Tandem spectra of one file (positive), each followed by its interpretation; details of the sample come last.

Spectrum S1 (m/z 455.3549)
+++ > 50 %: [155.0106, 203.1812 [C15H23+], 189.1666 [C14H21+], 215.1809 [C16H23+], 280.3013]
++ 15–50 %: [177.1664 [C13H21+], 191.1801 [C14H23+], 149.1352, 147.1167 [C11H15+], 135.1170 [C10H15+], 201.1651 [C15H21+], 281.3071, 109.1027 [C8H13+], 161.1334 [C12H17+], 409.3498 [C29H45O+ loss of CH2O2], 175.1525, 105.0724, 145.1031 [C11H13+], 410.3517, 98.9851, 187.1520, 121.1024 [C9H13+], 163.1516, 213.1635 [C16H21+], 437.3443 [C30H45O2+ loss of H2O], 391.3470, 205.1605 [C14H21O+], 104.1062, 165.0854, 243.2053, 205.1996, 425.3361, 235.1679 [C15H23O2+], 173.1355, 222.0215, 274.1707]
What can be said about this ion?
Composition C30H47O3+; not identified further. tR 580 s.
Chance of each structure for C30H46O3 [M+H]+: 3-Hydroxy-11-ursen-28,13-olide, CC1CCC23CCC4(C)C5(C)CCC6C(C)(C)C(O)CCC6(C)C5C=CC4(OC2=O)C3C1C (0.09) | 3alpha-hydroxyolean-11-en-28,13beta-olide, CC1(C)CCC23CCC4(C)C5(C)CCC6C(C)(C)C(O)CCC6(C)C5C=CC4(OC2=O)C3C1 (0.03) | not listed (0.88)

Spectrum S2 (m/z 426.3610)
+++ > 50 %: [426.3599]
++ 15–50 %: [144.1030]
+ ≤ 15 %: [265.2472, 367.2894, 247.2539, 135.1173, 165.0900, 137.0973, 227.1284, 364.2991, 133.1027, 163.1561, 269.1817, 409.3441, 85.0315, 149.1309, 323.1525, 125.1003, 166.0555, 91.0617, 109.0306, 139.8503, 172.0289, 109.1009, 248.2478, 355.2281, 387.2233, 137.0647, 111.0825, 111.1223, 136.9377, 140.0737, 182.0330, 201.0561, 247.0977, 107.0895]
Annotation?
Neutral losses: C3H9N to 367.2894. Small ions: 163.1561 C6H19N4O+, 111.0825 C7H11O+. tR 581 s.

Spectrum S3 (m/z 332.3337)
+++ > 50 %: [332.3335 [C23H42N+ (precursor)], 240.2698 [C16H34N+ loss of C7H8]]
++ 15–50 %: [91.0574, 241.2721]
+ ≤ 15 %: [267.0644, 121.1034 [C9H13+], 187.9537, 176.1095, 327.1993, 161.9607, 197.0793, 291.8881, 204.0719, 330.3400, 203.1444, 206.0730, 209.1038, 110.0729, 125.1017, 153.0557, 177.1265, 121.0706, 195.1058, 234.0816, 181.0956, 118.0819, 125.0239, 204.9019, 215.0981, 117.0713 [C9H9+], 187.1425, 218.1878, 221.0954, 225.1363, 294.6829, 160.9530]
Annotation?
[M]+ of C23H42N; a weak lead is Benzyl-dimethyl-tetradecylammonium, CCCCCCCCCCCCCC[N+](C)(C)Cc1ccccc1 or something close to it. Likely class: Benzene and substituted derivatives. tR 581 s.
Chance of each structure: Benzyl-dimethyl-tetradecylammonium, CCCCCCCCCCCCCC[N+](C)(C)Cc1ccccc1 as [M]+ (0.58) | N-benzylhexadecan-1-amine, CCCCCCCCCCCCCCCCNCc1ccccc1 as [M+H]+ (0.07) | Piptamine(antibiotic), CCCCCCCCCCCCCCCN(C)Cc1ccccc1 as [M+H]+ (0.05) | not listed (0.30)

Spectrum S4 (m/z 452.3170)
+++ > 50 %: [280.3019 [C19H38N+]]
++ 15–50 %: [298.3123 [C19H40NO+], 281.3080, 452.3164 [C22H47NO6P+ (precursor)]]
+ ≤ 15 %: [189.1630 [C14H21+], 155.0121, 434.3095 [C22H45NO5P+ loss of H2O], 203.1798 [C15H23+], 299.3172, 378.2844, 135.1163 [C10H15+], 175.1492 [C13H19+], 147.1169 [C11H15+], 177.1634 [C13H21+], 105.0701 [C8H9+], 201.1644 [C15H21+], 198.0568, 187.1471 [C14H19+], 107.0857 [C8H11+], 435.3084, 221.1922 [C15H25O+], 163.1151, 425.3328, 149.1351, 215.1839, 217.1949, 409.3554, 115.0411, 337.2090, 434.3973, 191.1823, 215.1213, 379.2769, 82.8907, 145.1013, 254.1844]
What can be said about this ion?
Best ion formula, uncertain: C22H47NO6P+. This spectrum alone may not be enough to confirm it. tR 581 s.

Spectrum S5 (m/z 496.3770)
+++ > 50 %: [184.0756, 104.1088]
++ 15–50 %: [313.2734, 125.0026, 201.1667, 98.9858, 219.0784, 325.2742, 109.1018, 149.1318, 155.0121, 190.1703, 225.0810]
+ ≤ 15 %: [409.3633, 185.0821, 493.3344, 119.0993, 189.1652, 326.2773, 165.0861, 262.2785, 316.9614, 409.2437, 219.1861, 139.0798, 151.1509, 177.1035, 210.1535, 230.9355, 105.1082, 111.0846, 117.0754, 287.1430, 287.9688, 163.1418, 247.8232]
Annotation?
Small ions: 104.1088 C5H14NO+. Commonly read as 104.1088 (choline), though other structures fit. tR 585 s.

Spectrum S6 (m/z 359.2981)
+++ > 50 %: [149.1340 [C11H17+], 121.1031 [C9H13+], 135.1191 [C10H15+], 107.0876 [C8H11+], 109.1027 [C8H13+], 163.1508 [C12H19+]]
++ 15–50 %: [95.0881, 189.1672, 359.2975 [C24H39O2+ (precursor)], 177.1677, 133.1032 [C10H13+], 181.1242 [C11H17O2+], 163.1146, 249.1854 [C16H25O2+], 159.1171 [C12H15+], 177.1300 [C12H17O+], 147.1183 [C11H15+], 341.2901, 161.1337 [C12H17+], 145.1034 [C11H13+], 203.1849, 105.0718 [C8H9+], 217.1956 [C16H25+], 165.1283 [C11H17O+], 123.1155 [C9H15+], 201.1628 [C15H21+], 196.1463, 149.0986 [C10H13O+], 134.1024, 213.1665 [C16H21+], 173.1361, 195.1400 [C12H19O2+], 151.1153, 167.1062 [C10H15O2+], 205.1624, 263.2016 [C17H27O2+ loss of C7H12]]
Which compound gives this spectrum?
Tentatively Lithocholic acid, CC(CCC(=O)O)C1CCC2C3CCC4CC(O)CCC4(C)C3CCC12C (C24H40O3, [M+H-H2O]+). Likely class: Steroids and steroid derivatives. tR 589 s.
Chance of each structure for C24H40O3 [M+H-H2O]+: Lithocholic acid, CC(CCC(=O)O)C1CCC2C3CCC4CC(O)CCC4(C)C3CCC12C (0.58) | CC(CCC(=O)O)C1CCC2C3CCC4CCCC(O)C4(C)C3CCC12C (0.04) | 7alpha-Hydroxy-5beta-cholan-24-oic Acid, CC(CCC(=O)O)C1CCC2C3C(O)CC4CCCCC4(C)C3CCC12C (0.03) | not listed (0.35)

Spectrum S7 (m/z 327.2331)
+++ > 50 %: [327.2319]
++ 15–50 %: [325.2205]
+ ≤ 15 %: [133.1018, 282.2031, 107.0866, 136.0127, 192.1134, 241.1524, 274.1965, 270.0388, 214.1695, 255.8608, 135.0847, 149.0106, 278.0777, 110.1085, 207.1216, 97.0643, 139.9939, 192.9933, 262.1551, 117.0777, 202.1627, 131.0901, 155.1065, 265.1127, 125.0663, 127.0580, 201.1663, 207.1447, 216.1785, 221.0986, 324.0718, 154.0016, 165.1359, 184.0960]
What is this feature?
Best ion formula, uncertain: C22H31O2+. This scan alone may not settle the call. tR 590 s.

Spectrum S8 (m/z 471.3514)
+++ > 50 %: [471.3505 [C30H47O4+ (precursor)]]
++ 15–50 %: [235.1710 [C15H23O2+], 317.2139 [C20H29O3+]]
+ ≤ 15 %: [189.1653 [C14H21+], 217.1605 [C15H21O+], 149.0970 [C10H13O+], 135.1180 [C10H15+], 175.1486 [C13H19+], 425.3449 [C29H45O2+ loss of CH2O2], 453.3417 [C30H45O3+ loss of H2O], 407.3342 [C29H43O+ loss of CH2O2 + H2O], 263.1657 [C16H23O3+], 271.2078 [C19H27O+], 133.1027 [C10H13+], 163.1494 [C12H19+], 236.1758, 107.0882, 177.1655 [C13H21+], 191.1816 [C14H23+], 123.1169 [C9H15+], 245.1907 [C17H25O+], 149.1342 [C11H17+], 173.1350 [C13H17+], 121.1022 [C9H13+], 215.1412, 119.0870 [C9H11+], 147.1178 [C11H15+], 135.0828 [C9H11O+], 245.1543 [C16H21O2+], 179.1448 [C12H19O+], 190.1695, 161.1346 [C12H17+], 267.2127 [C20H27+], 299.2027 [C20H27O2+], 301.2224, 95.0879]
Annotation?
[M+H]+ of C30H46O4; a weak lead is enoxolone, CC1(C(=O)O)CCC2(C)CCC3(C)C(=CC(=O)C4C5(C)CCC(O)C(C)(C)C5CCC43C)C2C1 or something close to it. This scan alone may not settle the call. tR 590 s.
Chance of each structure for C30H46O4 [M+H]+: enoxolone, CC1(C(=O)O)CCC2(C)CCC3(C)C(=CC(=O)C4C5(C)CCC(O)C(C)(C)C5CCC43C)C2C1 (0.23) | Obtusilin, CC1CCC2(C(=O)O)CCC3(C)C(=CC(=O)C4C5(C)CCC(O)C(C)(C)C5CCC43C)C2C1C (0.05) | CC1(OC=O)CCC2(C)CCC3(C)C(=CC(=O)C4C5(C)CCC(O)C(C)(C)C5CCC43C)C2C1 (0.03) | not listed (0.69)

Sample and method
Species: Homo sapiens
Acquired on: maXis
Study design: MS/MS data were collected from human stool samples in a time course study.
Method: maXis instrument, MS/MS
Material: stool
Study: Human Stool Study from Human Stool
MassIVE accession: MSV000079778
